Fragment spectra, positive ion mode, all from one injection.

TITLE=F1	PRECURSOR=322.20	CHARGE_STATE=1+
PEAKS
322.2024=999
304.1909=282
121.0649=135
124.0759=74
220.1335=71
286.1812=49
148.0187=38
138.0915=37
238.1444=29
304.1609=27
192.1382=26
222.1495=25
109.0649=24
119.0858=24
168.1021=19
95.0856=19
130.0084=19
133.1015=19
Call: By mass alone: 138.0915 C8H12NO+, 124.0759 C7H10NO+, 121.0649 C8H9O+, 119.0858 C9H11+, 109.0649 C7H9O+. Retention 422 s.

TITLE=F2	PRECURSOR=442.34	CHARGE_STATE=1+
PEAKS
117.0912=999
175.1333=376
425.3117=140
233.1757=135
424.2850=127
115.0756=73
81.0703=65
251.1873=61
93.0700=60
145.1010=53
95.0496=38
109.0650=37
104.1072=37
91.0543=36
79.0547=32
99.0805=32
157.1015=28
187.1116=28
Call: By mass alone: 145.1010 C11H13+, 117.0912 C6H13O2+, 115.0756 C6H11O2+, 93.0700 C7H9+, 81.0703 C6H9+. Retention 423 s.

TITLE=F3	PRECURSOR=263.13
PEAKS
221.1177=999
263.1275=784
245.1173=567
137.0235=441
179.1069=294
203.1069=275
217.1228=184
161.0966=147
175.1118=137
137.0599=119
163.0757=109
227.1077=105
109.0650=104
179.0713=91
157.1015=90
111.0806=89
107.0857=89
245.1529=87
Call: By mass alone: 157.1015 C12H13+, 111.0806 C7H11O+, 107.0857 C8H11+. Retention 427 s.

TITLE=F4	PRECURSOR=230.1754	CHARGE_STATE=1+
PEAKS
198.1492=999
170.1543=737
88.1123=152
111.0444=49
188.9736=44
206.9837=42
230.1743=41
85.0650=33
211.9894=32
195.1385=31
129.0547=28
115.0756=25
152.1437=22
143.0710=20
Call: By mass alone: 170.1543 C10H20NO+, 88.1123 C5H14N+. Retention 428 s.

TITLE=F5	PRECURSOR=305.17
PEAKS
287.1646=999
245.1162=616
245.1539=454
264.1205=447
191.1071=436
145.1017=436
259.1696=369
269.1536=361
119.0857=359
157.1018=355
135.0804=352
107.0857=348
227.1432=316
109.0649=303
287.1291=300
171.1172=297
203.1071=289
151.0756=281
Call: By mass alone: 157.1018 C12H13+, 145.1017 C11H13+, 135.0804 C9H11O+, 119.0857 C9H11+, 107.0857 C8H11+. Retention 428 s.

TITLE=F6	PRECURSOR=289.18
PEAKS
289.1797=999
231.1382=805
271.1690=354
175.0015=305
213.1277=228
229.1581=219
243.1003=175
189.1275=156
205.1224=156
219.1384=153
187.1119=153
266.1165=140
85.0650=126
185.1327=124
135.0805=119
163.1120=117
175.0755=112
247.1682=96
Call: By mass alone: 163.1120 C11H15O+, 135.0805 C9H11O+, 85.0650 C5H9O+. Retention 433 s.

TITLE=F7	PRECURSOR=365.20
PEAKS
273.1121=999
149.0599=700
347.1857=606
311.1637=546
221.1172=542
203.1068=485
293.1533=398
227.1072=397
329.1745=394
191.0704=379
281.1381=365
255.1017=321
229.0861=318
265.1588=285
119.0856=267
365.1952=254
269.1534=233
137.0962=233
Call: Reads as calcium adduct ion (CaC17H31N3O3+). (p = 0.67). Retention 433 s.

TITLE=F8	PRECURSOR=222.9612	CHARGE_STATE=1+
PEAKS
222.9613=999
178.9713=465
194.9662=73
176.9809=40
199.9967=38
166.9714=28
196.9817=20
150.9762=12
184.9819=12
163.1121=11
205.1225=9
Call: Reads as inorganic or metal-containing ion. (p = 0.80). Retention 435 s.

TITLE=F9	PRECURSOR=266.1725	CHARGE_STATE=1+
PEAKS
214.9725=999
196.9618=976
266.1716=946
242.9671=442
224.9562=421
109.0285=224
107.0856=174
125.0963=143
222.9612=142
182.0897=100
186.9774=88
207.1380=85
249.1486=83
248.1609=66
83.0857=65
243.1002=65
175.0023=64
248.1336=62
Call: By mass alone: 125.0963 C8H13O+, 83.0857 C6H11+. Retention 441 s.

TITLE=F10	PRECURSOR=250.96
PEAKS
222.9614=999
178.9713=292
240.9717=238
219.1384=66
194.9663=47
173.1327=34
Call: Reads as inorganic or metal-containing ion. (p = 0.80). Retention 442 s.

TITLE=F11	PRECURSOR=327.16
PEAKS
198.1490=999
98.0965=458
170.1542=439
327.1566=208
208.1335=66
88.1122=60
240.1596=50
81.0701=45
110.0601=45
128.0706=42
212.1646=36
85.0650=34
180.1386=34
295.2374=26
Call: By mass alone: 170.1542 C10H20NO+, 98.0965 C6H12N+, 88.1122 C5H14N+. Retention 442 s.

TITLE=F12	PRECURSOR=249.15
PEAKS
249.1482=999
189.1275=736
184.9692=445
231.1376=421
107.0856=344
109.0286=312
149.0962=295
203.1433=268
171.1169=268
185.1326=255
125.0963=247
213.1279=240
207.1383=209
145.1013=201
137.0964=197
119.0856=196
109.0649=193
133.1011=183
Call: By mass alone: 171.1169 C13H15+, 149.0962 C10H13O+, 125.0963 C8H13O+, 109.0286 C6H5O2+, 107.0856 C8H11+. Retention 442 s.

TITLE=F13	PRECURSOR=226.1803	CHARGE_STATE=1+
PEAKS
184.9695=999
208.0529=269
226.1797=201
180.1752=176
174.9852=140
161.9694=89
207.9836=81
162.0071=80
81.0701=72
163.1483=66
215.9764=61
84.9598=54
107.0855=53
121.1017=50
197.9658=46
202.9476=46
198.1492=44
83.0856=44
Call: By mass alone: 163.1483 C12H19+, 107.0855 C8H11+, 81.0701 C6H9+. Retention 443 s.

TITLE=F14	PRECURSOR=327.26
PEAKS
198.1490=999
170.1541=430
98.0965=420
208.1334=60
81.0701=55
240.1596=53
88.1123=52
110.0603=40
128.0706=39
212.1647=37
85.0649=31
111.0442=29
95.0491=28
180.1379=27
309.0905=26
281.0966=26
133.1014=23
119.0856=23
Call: By mass alone: 98.0965 C6H12N+, 88.1123 C5H14N+, 81.0701 C6H9+. Retention 443 s.

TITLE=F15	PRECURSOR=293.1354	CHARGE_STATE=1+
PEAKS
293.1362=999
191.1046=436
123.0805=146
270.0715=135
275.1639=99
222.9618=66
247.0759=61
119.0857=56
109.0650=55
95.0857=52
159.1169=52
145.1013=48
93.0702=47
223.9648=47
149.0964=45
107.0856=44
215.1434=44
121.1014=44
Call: By mass alone: 123.0805 C8H11O+, 119.0857 C9H11+, 109.0650 C7H9O+, 95.0857 C7H11+, 93.0702 C7H9+. Retention 446 s.

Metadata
Organism listed for the study: Pseudonitzschia
Acquired on: Q-Exactive
Sample metadata: setting: coastal seawater site; extract: unfiltered; material: coastal seawater dissolved organic matter
Title: Pseudonitzschia Metabolomes
